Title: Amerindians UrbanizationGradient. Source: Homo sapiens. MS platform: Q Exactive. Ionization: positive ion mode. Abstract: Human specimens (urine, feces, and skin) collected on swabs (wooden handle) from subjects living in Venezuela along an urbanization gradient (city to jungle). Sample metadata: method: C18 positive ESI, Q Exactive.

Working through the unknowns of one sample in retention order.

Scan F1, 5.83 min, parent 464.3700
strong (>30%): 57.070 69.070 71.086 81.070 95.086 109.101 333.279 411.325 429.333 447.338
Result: Neutral losses: H2O + NH3 to 429.333. Small ions: 109.101 C8H13+, 95.086 C7H11+, 81.070 C6H9+, 71.086 C5H11+, 69.070 C5H9+, 57.070 C4H9+. Formula candidates: C28H50NO4+ (score 0.36, explains 94%).

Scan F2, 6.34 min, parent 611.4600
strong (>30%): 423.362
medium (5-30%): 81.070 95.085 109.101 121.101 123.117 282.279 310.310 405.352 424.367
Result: Small ions: 123.117 C9H15+, 109.101 C8H13+, 95.085 C7H11+, 81.070 C6H9+.

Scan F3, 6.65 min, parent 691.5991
strong (>30%): 59.050 [C3H7O+] 321.240 [C18H34NaO3+] 691.601 [C45H80NaO3+ precursor]
medium (5-30%): 57.034 [C3H5O+] 87.044 [C4H7O2+] 89.060 115.075 [C6H11O2+] 117.091 [C6H13O2+] 175.133 [C9H19O3+] 447.347
Result: Tentative composition C45H80NaO3+. (p = 0.66).
Ranked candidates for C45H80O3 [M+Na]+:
CCCCCCC(O)CC=CCCCCCCCC(=O)OC1CCC2(C)C(CCC3C2CCC2(C)C(C(C)CCCC(C)C)CCC32)C1 (in silico): 13%
something else: 87%

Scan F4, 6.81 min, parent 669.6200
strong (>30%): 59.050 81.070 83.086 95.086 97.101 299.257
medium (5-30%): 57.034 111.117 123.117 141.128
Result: Formula candidates: C45H81O3+ (score 0.64, explains 96%). Top candidate: [M+H]+ of C45H80O3. If C45H81O3+: assigned ions: 299.257 C18H35O3+, 141.128 C9H17O+, 123.117 C9H15+, 111.117 C8H15+, 97.101 C7H13+, 95.086 C7H11+, 83.086 C6H11+, 81.070 C6H9+, 59.050 C3H7O+, 57.034 C3H5O+.

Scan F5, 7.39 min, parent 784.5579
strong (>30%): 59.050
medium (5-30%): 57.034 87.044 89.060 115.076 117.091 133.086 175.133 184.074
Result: Small ions: 89.060 C4H9O2+, 87.044 C4H7O2+, 59.050 C3H7O+, 57.034 C3H5O+.

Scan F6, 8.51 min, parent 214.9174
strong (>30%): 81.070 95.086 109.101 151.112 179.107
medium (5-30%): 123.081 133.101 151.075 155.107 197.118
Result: Unassigned.
